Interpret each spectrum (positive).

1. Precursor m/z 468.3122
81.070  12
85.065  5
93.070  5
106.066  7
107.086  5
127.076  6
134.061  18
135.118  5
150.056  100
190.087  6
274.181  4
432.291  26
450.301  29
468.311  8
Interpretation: C29H42NO4+; most likely C29H41NO4 as [M+H]+. No structure assigned. Likely class: Prenol lipids. (p = 0.90). Elutes at 788 s.
Candidates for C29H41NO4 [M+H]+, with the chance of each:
- Xanthomonic acid, CC(=CCCC(C)=CCc1cc(C(=O)O)ccc1N)CCC=C(C)CCC=C(C)CCC(=O)O: 48%
- other: 52%
Fragment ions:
- 81.070 C6H9+
- 85.065 C5H9O+
- 93.070 C7H9+
- 106.066 C7H8N+
- 107.086 C8H11+
- 127.076 C7H11O2+
- 134.061 C8H8NO+
- 135.118 C10H15+
- 150.056 C8H8NO2+
- 190.087 C11H12NO2+
- 274.181 C17H24NO2+
- 432.291 C29H38NO2+ (loss of 2 H2O)
- 450.301 C29H40NO3+ (loss of H2O)
- 468.311 C29H42NO4+ precursor

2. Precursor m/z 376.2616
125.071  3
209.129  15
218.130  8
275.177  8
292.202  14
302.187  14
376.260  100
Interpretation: Tentatively CC(C)(C)C(=O)Nc1cc(NC(=O)C(C)(C)C)cc(NC(=O)C(C)(C)C)c1 (C21H33N3O3, [M+H]+). Likely class: Benzene and substituted derivatives. (p = 0.68). Elutes at 567 s.
Candidates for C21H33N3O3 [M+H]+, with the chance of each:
- CC(C)(C)C(=O)Nc1cc(NC(=O)C(C)(C)C)cc(NC(=O)C(C)(C)C)c1: 68%
- other: 32%
Fragment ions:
- 125.071 C6H9N2O+
- 209.129 C11H17N2O2+
- 275.177 C16H23N2O2+
- 302.187 C17H24N3O2+ (loss of C4H10O)
- 376.260 C21H34N3O3+ precursor

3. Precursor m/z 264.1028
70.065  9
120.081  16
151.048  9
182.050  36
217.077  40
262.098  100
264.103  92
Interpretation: Tentative composition C16H12N3O+. What was isolated is the M+2 isotope of that ion. (p = 0.66). Elutes at 274 s.

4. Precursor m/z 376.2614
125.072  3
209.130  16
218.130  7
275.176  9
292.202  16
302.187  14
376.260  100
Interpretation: Tentatively CC(C)(C)C(=O)Nc1cc(NC(=O)C(C)(C)C)cc(NC(=O)C(C)(C)C)c1 (C21H33N3O3, [M+H]+). Likely class: Benzene and substituted derivatives. (p = 0.68). Elutes at 568 s.
Candidates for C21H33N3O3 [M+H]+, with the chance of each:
- CC(C)(C)C(=O)Nc1cc(NC(=O)C(C)(C)C)cc(NC(=O)C(C)(C)C)c1: 68%
- other: 32%
Fragment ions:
- 125.072 C6H9N2O+
- 209.130 C11H17N2O2+
- 275.176 C16H23N2O2+
- 302.187 C17H24N3O2+ (loss of C4H10O)
- 376.260 C21H34N3O3+ precursor

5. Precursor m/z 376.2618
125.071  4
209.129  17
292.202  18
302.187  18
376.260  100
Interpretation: [M+H]+ of C21H33N3O3, probably CC(C)(C)C(=O)Nc1cc(NC(=O)C(C)(C)C)cc(NC(=O)C(C)(C)C)c1. Likely class: Benzene and substituted derivatives. (p = 0.72). Elutes at 582 s.
Candidates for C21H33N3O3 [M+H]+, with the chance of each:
- CC(C)(C)C(=O)Nc1cc(NC(=O)C(C)(C)C)cc(NC(=O)C(C)(C)C)c1: 72%
- other: 28%
Fragment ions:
- 125.071 C6H9N2O+
- 209.129 C11H17N2O2+
- 292.202 C16H26N3O2+ (piece *Nc1cc(NC(=O)C(C)(C)C)cc(NC(=O)C(C)(C)C)c1)
- 302.187 C17H24N3O2+ (loss of C4H10O)
- 376.260 C21H34N3O3+ precursor

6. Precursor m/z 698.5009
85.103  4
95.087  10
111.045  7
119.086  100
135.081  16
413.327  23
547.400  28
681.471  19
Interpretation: Tentative composition C42H68NO7+. (p = 0.64). Elutes at 1202 s.
Candidates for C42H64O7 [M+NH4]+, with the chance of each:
- CCCCCCCCCCCCCCCCCC(=O)OCC(O)C1OC(c2ccc(C)c(C)c2)OC2COC(c3ccc(C)c(C)c3)OC21: 33%
- other: 67%
Fragment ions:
- 85.103 C6H13+
- 95.087 C7H11+
- 111.045 C6H7O2+
- 119.086 C9H11+
- 135.081 C9H11O+
- 413.327 C24H45O5+
- 547.400 C33H55O6+
- 681.471 C42H65O7+ (loss of NH3)

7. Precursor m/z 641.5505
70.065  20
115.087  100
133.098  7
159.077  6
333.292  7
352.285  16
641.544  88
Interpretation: C37H73N2O6+; most likely C37H72N2O6 as [M+H]+. No structure assigned. Likely class: Carboxylic acids and derivatives. (p = 0.82). Elutes at 1220 s.
Fragment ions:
- 70.065 C4H8N+
- 115.087 C5H11N2O+
- 133.098 C5H13N2O2+
- 159.077 C6H11N2O3+
- 333.292 C21H37N2O+
- 352.285 C21H38NO3+
- 641.544 C37H73N2O6+ precursor

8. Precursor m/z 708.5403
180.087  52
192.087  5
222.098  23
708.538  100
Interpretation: Tentatively Bacteriohopanetetrol carbapseudopentose ether, CC(CCC(O)C(O)C(O)COC1C(N)C(O)C(O)C1(O)CO)C1CCC2(C)C1CCC1(C)C2CCC2C3(C)CCCC(C)(C)C3CCC21C (C41H73NO8, [M+H]+). Likely class: Prenol lipids. (p = 0.52). Elutes at 904 s.
Candidates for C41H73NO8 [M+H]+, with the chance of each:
- Bacteriohopanetetrol carbapseudopentose ether, CC(CCC(O)C(O)C(O)COC1C(N)C(O)C(O)C1(O)CO)C1CCC2(C)C1CCC1(C)C2CCC2C3(C)CCCC(C)(C)C3CCC21C: 52%
- other: 48%
Fragment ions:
- 180.087 C6H14NO5+
- 192.087 C7H14NO5+
- 222.098 C8H16NO6+
- 708.538 C41H74NO8+ precursor

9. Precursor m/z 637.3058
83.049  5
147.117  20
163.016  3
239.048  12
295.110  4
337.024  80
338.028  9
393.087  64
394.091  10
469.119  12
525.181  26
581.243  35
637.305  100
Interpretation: Tentative composition C33H51O8P2+. A better scan would help confirm this. (p = 0.75). Elutes at 949 s.
Fragment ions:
- 83.049 C5H7O+
- 147.117 C11H15+
- 393.087 C15H23O8P2+
- 469.119 C21H27O8P2+
- 525.181 C25H35O8P2+
- 581.243 C29H43O8P2+ (loss of C4H8)
- 637.305 C33H51O8P2+ precursor

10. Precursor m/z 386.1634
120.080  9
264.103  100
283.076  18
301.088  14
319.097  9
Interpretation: Candidate ion formulas, none certain: C21H25ClN3O2+ 0.32; C18H28NO6S+ 0.12. Elutes at 278 s.

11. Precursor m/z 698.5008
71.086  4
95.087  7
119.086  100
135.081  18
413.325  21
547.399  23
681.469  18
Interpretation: Tentative composition C42H68NO7+. (p = 0.64). Elutes at 1199 s.
Candidates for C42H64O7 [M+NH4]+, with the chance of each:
- CCCCCCCCCCCCCCCCCC(=O)OCC(O)C1OC(c2ccc(C)c(C)c2)OC2COC(c3ccc(C)c(C)c3)OC21: 33%
- other: 67%
Fragment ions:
- 71.086 C5H11+
- 95.087 C7H11+
- 119.086 C9H11+
- 135.081 C9H11O+
- 413.325 C24H45O5+
- 547.399 C33H55O6+
- 681.469 C42H65O7+ (loss of NH3)

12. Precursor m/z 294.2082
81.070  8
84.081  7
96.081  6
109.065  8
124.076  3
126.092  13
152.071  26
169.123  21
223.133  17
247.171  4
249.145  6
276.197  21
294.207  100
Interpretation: C17H28NO3+; most likely C17H27NO3 as [M+H]+. No structure assigned. (p = 0.89). Elutes at 461 s.
Fragment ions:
- 81.070 C6H9+
- 84.081 C5H10N+
- 96.081 C6H10N+
- 109.065 C7H9O+
- 124.076 C7H10NO+
- 126.092 C7H12NO+
- 152.071 C8H10NO2+
- 169.123 C10H17O2+
- 223.133 C13H19O3+ (loss of C4H9N)
- 247.171 C16H23O2+ (loss of CH5NO)
- 276.197 C17H26NO2+ (loss of H2O)
- 294.207 C17H28NO3+ precursor

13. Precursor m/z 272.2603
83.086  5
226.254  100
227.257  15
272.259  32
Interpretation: Tentatively 2-aminohexadecanoic acid, CCCCCCCCCCCCCCC(N)C(=O)O or a related isomer (C16H33NO2, [M+H]+). Likely class: Carboxylic acids and derivatives. (p = 0.53). Elutes at 633 s.
Candidates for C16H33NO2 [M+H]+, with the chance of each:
- 2-aminohexadecanoic acid, CCCCCCCCCCCCCCC(N)C(=O)O: 53%
- other: 47%
Fragment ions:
- 83.086 C6H11+
- 226.254 C15H32N+ (loss of CH2O2)
- 272.259 C16H34NO2+ precursor

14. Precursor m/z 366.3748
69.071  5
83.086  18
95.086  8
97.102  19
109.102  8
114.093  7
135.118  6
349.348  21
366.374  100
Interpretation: C24H48NO+; most likely C24H47NO as [M+H]+. No structure assigned. (p = 0.93). Elutes at 1149 s.
Fragment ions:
- 69.071 C5H9+
- 83.086 C6H11+
- 95.086 C7H11+
- 97.102 C7H13+
- 109.102 C8H13+
- 114.093 C6H12NO+
- 135.118 C10H15+
- 349.348 C24H45O+ (loss of NH3)
- 366.374 C24H48NO+ precursor

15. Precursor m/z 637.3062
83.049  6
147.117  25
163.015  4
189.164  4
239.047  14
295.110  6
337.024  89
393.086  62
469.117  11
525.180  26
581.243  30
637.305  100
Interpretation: Tentative composition C33H51O8P2+. (p = 0.77). Elutes at 946 s.
Fragment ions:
- 83.049 C5H7O+
- 147.117 C11H15+
- 163.015 C5H8O4P+
- 189.164 C14H21+
- 393.086 C15H23O8P2+
- 469.117 C21H27O8P2+
- 525.180 C25H35O8P2+
- 581.243 C29H43O8P2+ (loss of C4H8)
- 637.305 C33H51O8P2+ precursor

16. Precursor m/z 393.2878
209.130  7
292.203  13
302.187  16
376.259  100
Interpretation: Tentatively CC(C)(C)C(=O)Nc1cc(NC(=O)C(C)(C)C)cc(NC(=O)C(C)(C)C)c1 (C21H33N3O3, [M+NH4]+). Likely class: Benzene and substituted derivatives. (p = 0.65). Elutes at 568 s.
Candidates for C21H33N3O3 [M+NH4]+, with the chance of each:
- CC(C)(C)C(=O)Nc1cc(NC(=O)C(C)(C)C)cc(NC(=O)C(C)(C)C)c1: 65%
- N-[3,5-bis(2-methylbutanoylamino)phenyl]-2-methylbutanamide, CCC(C)C(=O)Nc1cc(NC(=O)C(C)CC)cc(NC(=O)C(C)CC)c1: 5%
- other: 30%
Fragment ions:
- 292.203 C16H26N3O2+
- 376.259 C21H34N3O3+ (loss of NH3)

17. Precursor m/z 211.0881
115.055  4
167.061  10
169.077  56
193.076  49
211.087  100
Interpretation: Tentatively 1-acetyl beta carboline, CC(=O)c1nccc2c1[nH]c1ccccc12 (C13H10N2O, [M+H]+). (p = 0.57). Elutes at 454 s.
Candidates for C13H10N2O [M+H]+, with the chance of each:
- 1-acetyl beta carboline, CC(=O)c1nccc2c1[nH]c1ccccc12: 57%
- 1-(9H-pyrido[3,4-b]indol-3-yl)ethanone, CC(=O)c1cc2c(cn1)[nH]c1ccccc12: 4%
- other: 39%
Fragment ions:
- 115.055 C9H7+ (loss of C4H4N2O)
- 167.061 C11H7N2+ (loss of C2H4O)
- 169.077 C11H9N2+ (loss of C2H2O)
- 193.076 C13H9N2+ (loss of H2O)
- 211.087 C13H11N2O+ precursor

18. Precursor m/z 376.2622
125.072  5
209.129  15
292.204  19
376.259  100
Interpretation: Ion formula C21H34N3O3+; adduct and structure open. (p = 0.97). Elutes at 583 s.
Fragment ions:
- 125.072 C6H9N2O+
- 209.129 C11H17N2O2+
- 376.259 C21H34N3O3+ precursor

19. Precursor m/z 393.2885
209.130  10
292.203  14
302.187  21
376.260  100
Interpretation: Tentatively CC(C)(C)C(=O)Nc1cc(NC(=O)C(C)(C)C)cc(NC(=O)C(C)(C)C)c1 (C21H33N3O3, [M+NH4]+). Likely class: Benzene and substituted derivatives. (p = 0.65). Elutes at 571 s.
Candidates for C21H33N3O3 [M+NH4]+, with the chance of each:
- CC(C)(C)C(=O)Nc1cc(NC(=O)C(C)(C)C)cc(NC(=O)C(C)(C)C)c1: 65%
- N-[3,5-bis(2-methylbutanoylamino)phenyl]-2-methylbutanamide, CCC(C)C(=O)Nc1cc(NC(=O)C(C)CC)cc(NC(=O)C(C)CC)c1: 5%
- other: 30%
Fragment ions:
- 209.130 C11H17N2O2+
- 292.203 C16H26N3O2+
- 376.260 C21H34N3O3+ (loss of NH3)

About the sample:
Source: Burkholderia multivorans
Instrument: impact II
This injection: medium: LB; treatment: untreated control; extract: ethyl acetate; strain: ATCC17616; time: 24 h
Title: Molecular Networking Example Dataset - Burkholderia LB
